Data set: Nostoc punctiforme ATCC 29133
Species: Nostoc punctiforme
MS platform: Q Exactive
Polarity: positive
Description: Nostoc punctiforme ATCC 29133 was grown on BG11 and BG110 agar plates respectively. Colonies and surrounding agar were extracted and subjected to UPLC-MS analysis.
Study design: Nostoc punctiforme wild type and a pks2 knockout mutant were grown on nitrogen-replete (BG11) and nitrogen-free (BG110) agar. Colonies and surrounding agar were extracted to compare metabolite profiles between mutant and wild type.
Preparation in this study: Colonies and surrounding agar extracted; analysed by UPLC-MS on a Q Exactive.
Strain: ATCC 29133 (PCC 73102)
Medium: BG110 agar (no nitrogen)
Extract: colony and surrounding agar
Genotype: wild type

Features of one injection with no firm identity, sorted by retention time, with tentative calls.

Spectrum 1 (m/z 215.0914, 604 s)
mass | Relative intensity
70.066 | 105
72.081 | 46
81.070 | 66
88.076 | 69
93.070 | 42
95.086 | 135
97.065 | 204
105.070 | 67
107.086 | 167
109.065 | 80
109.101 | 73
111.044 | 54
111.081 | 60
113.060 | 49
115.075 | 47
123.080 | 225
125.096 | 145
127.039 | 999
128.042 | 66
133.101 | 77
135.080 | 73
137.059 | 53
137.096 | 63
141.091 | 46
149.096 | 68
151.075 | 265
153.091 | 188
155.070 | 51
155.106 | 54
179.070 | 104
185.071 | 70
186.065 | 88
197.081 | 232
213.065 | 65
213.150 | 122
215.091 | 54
By mass alone: 123.080 C8H11O+, 111.081 C7H11O+, 111.044 C6H7O2+, 109.101 C8H13+, 109.065 C7H9O+, 107.086 C8H11+, 105.070 C8H9+, 97.065 C6H9O+, 95.086 C7H11+, 81.070 C6H9+, 70.066 C4H8N+.

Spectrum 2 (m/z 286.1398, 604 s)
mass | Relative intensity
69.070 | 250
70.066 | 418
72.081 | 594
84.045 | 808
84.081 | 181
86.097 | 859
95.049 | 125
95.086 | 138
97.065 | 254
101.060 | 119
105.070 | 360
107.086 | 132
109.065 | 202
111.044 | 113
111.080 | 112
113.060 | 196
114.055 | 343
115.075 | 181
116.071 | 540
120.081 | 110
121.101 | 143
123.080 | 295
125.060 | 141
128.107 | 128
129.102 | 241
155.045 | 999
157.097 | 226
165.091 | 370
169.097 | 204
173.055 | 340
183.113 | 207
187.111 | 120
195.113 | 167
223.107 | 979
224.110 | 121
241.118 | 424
By mass alone: 173.055 C6H9N2O4+, 155.045 C6H7N2O3+, 125.060 C7H9O2+, 121.101 C9H13+, 120.081 C8H10N+, 116.071 C5H10NO2+, 115.075 C6H11O2+, 114.055 C5H8NO2+, 113.060 C6H9O2+, 111.080 C7H11O+, 111.044 C6H7O2+, 109.065 C7H9O+, 107.086 C8H11+, 105.070 C8H9+, 101.060 C5H9O2+, 97.065 C6H9O+, 95.086 C7H11+, 95.049 C6H7O+, 86.097 C5H12N+, 84.081 C5H10N+, 84.045 C4H6NO+, 72.081 C4H10N+, 70.066 C4H8N+, 69.070 C5H9+. Possible markers: 86.097 (leucine or isoleucine immonium), 84.081 (lysine or pipecolate immonium), 84.045 (glutamate or glutamine fragment).

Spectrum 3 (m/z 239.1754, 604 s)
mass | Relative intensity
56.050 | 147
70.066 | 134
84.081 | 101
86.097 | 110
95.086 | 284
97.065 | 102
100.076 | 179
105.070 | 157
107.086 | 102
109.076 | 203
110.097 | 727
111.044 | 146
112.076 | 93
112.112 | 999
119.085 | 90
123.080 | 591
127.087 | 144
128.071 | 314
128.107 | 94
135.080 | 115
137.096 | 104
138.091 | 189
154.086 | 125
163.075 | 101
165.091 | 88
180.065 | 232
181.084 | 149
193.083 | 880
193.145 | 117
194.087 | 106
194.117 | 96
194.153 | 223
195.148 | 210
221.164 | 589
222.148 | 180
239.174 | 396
By mass alone: 119.085 C9H11+, 112.112 C7H14N+, 112.076 C6H10NO+, 111.044 C6H7O2+, 110.097 C7H12N+, 109.076 C6H9N2+, 107.086 C8H11+, 105.070 C8H9+, 100.076 C5H10NO+, 97.065 C6H9O+, 95.086 C7H11+, 86.097 C5H12N+, 84.081 C5H10N+, 70.066 C4H8N+, 56.050 C3H6N+.

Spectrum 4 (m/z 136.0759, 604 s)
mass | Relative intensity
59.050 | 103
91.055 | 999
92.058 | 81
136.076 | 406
By mass alone: 91.055 C7H7+, 59.050 C3H7O+. Possible markers: 91.055 (benzyl or tropylium).

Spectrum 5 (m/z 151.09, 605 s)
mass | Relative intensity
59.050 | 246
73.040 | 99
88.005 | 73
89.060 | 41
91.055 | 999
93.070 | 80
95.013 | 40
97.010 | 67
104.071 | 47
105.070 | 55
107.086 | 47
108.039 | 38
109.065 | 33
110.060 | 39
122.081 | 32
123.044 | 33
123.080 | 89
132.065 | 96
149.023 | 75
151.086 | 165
By mass alone: 59.050 C3H7O+.

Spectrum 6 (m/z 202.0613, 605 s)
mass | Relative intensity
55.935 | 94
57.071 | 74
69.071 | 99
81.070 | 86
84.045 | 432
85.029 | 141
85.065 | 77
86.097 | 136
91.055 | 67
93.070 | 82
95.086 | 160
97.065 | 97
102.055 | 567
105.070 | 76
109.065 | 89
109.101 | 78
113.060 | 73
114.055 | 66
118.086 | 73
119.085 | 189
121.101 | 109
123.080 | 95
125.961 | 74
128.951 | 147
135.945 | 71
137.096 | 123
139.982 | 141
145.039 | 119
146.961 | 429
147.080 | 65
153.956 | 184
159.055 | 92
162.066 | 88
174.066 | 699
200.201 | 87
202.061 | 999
By mass alone: 162.066 C8H8N3O+, 121.101 C9H13+, 119.085 C9H11+, 114.055 C5H8NO2+, 113.060 C6H9O2+, 109.101 C8H13+, 109.065 C7H9O+, 105.070 C8H9+, 102.055 C4H8NO2+, 97.065 C6H9O+, 95.086 C7H11+, 93.070 C7H9+, 91.055 C7H7+, 86.097 C5H12N+, 85.065 C5H9O+, 84.045 C4H6NO+. Possible markers: 86.097 (leucine or isoleucine immonium), 84.045 (glutamate or glutamine fragment).

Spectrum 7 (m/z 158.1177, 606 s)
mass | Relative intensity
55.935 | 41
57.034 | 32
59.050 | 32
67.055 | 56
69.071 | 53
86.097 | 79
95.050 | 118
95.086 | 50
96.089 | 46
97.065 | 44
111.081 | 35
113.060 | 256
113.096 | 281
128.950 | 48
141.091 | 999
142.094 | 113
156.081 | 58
By mass alone: 113.096 C7H13O+, 113.060 C6H9O2+, 95.086 C7H11+, 86.097 C5H12N+, 69.071 C5H9+, 67.055 C5H7+.

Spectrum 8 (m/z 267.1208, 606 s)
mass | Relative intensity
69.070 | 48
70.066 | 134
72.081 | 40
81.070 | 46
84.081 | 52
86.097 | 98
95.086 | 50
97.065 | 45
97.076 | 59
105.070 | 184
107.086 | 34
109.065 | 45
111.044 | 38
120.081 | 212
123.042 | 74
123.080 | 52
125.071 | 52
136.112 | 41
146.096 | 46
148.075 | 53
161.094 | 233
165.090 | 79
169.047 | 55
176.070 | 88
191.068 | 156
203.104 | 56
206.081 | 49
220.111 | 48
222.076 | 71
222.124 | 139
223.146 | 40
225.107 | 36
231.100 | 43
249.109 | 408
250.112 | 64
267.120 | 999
By mass alone: 120.081 C8H10N+, 109.065 C7H9O+, 107.086 C8H11+, 105.070 C8H9+, 97.076 C5H9N2+, 97.065 C6H9O+, 95.086 C7H11+, 86.097 C5H12N+, 84.081 C5H10N+, 81.070 C6H9+, 72.081 C4H10N+, 70.066 C4H8N+, 69.070 C5H9+. Possible markers: 120.081 (phenylalanine immonium), 86.097 (leucine or isoleucine immonium), 70.066 (proline immonium).

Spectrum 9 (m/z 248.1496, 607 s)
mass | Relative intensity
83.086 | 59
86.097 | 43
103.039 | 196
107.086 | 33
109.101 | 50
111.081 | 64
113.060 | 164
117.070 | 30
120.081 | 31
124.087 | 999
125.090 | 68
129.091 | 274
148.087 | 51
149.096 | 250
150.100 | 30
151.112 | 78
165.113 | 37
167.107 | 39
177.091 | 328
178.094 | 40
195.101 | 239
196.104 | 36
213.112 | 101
By mass alone: 148.087 C8H10N3+, 124.087 C6H10N3+, 113.060 C6H9O2+, 111.081 C7H11O+, 103.039 C4H7O3+, 83.086 C6H11+.

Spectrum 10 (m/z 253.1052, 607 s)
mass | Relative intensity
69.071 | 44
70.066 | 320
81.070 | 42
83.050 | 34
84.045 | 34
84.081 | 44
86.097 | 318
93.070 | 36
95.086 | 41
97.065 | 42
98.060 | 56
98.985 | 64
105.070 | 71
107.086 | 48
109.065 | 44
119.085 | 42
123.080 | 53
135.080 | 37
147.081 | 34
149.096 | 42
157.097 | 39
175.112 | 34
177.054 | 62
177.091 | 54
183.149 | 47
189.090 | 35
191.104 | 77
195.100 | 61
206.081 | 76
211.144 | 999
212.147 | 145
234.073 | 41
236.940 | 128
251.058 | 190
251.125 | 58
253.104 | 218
By mass alone: 98.060 C5H8NO+, 86.097 C5H12N+, 70.066 C4H8N+. Possible markers: 86.097 (leucine or isoleucine immonium), 70.066 (proline immonium).

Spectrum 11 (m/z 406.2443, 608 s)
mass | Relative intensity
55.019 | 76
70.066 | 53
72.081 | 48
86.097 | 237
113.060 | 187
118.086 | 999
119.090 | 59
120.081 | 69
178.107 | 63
By mass alone: 120.081 C8H10N+, 118.086 C5H12NO2+, 113.060 C6H9O2+, 86.097 C5H12N+, 70.066 C4H8N+, 55.019 C3H3O+. Possible markers: 86.097 (leucine or isoleucine immonium).

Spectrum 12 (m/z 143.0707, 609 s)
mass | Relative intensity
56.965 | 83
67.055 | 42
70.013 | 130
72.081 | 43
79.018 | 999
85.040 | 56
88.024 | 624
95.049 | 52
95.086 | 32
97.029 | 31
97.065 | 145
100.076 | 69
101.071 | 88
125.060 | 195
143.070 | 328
By mass alone: 101.071 C4H9N2O+, 97.065 C6H9O+, 95.049 C6H7O+, 85.040 C3H5N2O+.

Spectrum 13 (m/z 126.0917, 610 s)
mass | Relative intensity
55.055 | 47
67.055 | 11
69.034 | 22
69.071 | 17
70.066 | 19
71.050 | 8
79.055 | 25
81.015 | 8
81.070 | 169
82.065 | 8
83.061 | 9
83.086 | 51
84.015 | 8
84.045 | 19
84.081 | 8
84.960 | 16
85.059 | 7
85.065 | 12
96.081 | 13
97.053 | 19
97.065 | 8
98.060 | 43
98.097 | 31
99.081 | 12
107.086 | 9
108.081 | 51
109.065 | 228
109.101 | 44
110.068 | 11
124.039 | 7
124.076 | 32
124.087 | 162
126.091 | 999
By mass alone: 124.076 C7H10NO+, 109.065 C7H9O+, 108.081 C7H10N+, 99.081 C6H11O+, 98.097 C6H12N+, 98.060 C5H8NO+, 96.081 C6H10N+, 85.065 C5H9O+, 84.045 C4H6NO+, 83.086 C6H11+, 81.070 C6H9+, 79.055 C6H7+, 70.066 C4H8N+, 69.071 C5H9+, 69.034 C4H5O+, 55.055 C4H7+.

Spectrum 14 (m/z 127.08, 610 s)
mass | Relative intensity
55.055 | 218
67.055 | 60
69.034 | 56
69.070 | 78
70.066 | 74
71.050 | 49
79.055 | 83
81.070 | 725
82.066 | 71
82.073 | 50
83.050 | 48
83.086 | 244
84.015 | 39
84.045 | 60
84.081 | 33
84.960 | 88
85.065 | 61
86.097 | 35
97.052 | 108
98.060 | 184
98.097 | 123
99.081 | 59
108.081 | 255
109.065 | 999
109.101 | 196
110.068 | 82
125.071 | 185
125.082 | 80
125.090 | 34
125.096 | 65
Not annotated.

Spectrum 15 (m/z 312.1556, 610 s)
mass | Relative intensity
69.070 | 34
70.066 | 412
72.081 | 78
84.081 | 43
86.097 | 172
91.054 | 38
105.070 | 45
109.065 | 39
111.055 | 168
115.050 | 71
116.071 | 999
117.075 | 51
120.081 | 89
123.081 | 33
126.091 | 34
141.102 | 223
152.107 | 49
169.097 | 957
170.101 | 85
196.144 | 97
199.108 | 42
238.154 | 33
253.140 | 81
By mass alone: 120.081 C8H10N+, 116.071 C5H10NO2+, 115.050 C4H7N2O2+, 111.055 C5H7N2O+, 86.097 C5H12N+, 72.081 C4H10N+, 70.066 C4H8N+. Possible markers: 86.097 (leucine or isoleucine immonium), 70.066 (proline immonium).
